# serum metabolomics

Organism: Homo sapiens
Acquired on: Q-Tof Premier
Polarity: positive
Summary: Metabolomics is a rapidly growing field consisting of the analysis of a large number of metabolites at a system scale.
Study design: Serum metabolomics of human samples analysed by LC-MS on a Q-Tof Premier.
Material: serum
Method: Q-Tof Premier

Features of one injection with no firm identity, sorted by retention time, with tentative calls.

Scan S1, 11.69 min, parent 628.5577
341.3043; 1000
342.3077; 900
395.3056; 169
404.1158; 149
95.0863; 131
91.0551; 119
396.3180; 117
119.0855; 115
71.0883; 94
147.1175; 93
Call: Low-mass fragments fit 147.1175 C11H15+, 95.0863 C7H11+, 91.0551 C7H7+.

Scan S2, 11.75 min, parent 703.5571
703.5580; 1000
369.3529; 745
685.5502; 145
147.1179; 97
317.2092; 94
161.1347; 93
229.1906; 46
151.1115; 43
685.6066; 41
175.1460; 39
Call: Precursor loses H2O to 685.5502. Low-mass fragments fit 147.1179 C11H15+.

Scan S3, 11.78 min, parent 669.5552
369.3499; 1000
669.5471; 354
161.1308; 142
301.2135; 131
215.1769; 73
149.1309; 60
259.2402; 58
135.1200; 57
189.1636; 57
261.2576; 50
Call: Tentatively the lipid CE 18:3 (C45H74O2, [M+Na]+). (p = 0.59).
Annotated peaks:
m/z 301.2135 C18H30NaO2+

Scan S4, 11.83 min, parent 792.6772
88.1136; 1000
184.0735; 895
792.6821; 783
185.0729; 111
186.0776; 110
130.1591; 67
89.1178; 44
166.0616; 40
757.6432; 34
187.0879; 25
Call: Low-mass fragments fit 130.1591 C8H20N+, 88.1136 C5H14N+.

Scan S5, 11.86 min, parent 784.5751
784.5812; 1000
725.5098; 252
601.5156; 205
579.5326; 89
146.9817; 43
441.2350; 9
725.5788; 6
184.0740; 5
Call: Best ion formula, uncertain: C42H84NNaO8P+. Likely class: Glycerophospholipids. (p = 0.63).
Annotated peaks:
m/z 146.9817 C2H5NaO4P+
m/z 725.5098 C39H75NaO8P+ (C3H9N lost)
m/z 784.5812 precursor

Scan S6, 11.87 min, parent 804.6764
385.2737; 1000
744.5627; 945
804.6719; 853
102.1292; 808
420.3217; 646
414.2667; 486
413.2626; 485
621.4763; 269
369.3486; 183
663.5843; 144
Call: Low-mass fragments fit 102.1292 C6H16N+.

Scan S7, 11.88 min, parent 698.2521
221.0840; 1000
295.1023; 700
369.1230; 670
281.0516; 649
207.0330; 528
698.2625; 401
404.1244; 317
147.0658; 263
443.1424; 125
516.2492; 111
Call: Likely siloxane background ion. (p = 0.95)

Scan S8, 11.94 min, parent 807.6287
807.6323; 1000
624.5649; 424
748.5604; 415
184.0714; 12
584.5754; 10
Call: Tentatively the lipid SM 40:2;O2 (C45H89N2O6P, [M+Na]+). (p = 0.50).
Annotated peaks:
m/z 748.5604 C42H80NNaO6P+ (C3H9N lost)
m/z 807.6323 precursor

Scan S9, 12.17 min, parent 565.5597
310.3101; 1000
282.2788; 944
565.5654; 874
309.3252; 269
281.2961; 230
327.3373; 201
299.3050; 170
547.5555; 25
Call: Likely N-[2-(hexadecanoylamino)ethyl]octadecanamide, CCCCCCCCCCCCCCCCCC(=O)NCCNC(=O)CCCCCCCCCCCCCCC or a close isomer (C36H72N2O2, [M+H]+). Likely class: Fatty Acyls. (p = 0.73).
Possible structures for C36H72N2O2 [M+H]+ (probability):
N-[2-(hexadecanoylamino)ethyl]octadecanamide, CCCCCCCCCCCCCCCCCC(=O)NCCNC(=O)CCCCCCCCCCCCCCC (0.73)
something else (0.27)
Annotated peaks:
m/z 281.2961 C18H37N2+
m/z 282.2788 C18H36NO+
m/z 299.3050 C18H39N2O+
m/z 309.3252 C20H41N2+
m/z 310.3101 C20H40NO+
m/z 327.3373 C20H43N2O+
m/z 565.5654 precursor

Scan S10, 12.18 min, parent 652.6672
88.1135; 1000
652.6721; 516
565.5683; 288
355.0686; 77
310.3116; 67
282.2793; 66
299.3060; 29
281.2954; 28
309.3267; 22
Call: Formula candidates: C41H86N3O2+, score 0.11. Low-mass fragments fit 88.1135 C5H14N+.

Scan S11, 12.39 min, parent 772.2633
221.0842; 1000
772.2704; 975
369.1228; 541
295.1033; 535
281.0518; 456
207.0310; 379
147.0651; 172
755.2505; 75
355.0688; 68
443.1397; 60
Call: Likely siloxane background ion. (p = 0.95)

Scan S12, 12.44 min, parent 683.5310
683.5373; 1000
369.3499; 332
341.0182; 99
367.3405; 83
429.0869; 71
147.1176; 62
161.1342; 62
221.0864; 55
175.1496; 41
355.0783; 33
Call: Low-mass fragments fit 161.1342 C12H17+, 147.1176 C11H15+.

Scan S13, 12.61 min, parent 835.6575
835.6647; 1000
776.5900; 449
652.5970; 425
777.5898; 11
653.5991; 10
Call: Likely the lipid SM 42:2;O2 (C47H93N2O6P, [M+Na]+). This scan alone may not settle the call. (p = 0.80).
Annotated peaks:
m/z 776.5900 C44H84NNaO6P+ (C3H9N lost)
m/z 835.6647 precursor

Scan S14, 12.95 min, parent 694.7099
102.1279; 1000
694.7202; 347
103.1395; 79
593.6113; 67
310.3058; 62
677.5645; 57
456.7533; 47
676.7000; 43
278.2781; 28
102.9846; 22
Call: Formula candidates: C45H92NO3+, score 0.59. If right, neutral C45H91NO3, [M+H]+. If C45H92NO3+: main product ions: 676.7000 C45H90NO2+, 102.1279 C6H16N+.

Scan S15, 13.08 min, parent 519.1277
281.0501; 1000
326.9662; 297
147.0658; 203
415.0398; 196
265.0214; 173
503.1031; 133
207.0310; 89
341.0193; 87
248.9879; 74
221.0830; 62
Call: Likely siloxane background ion. (p = 0.95)
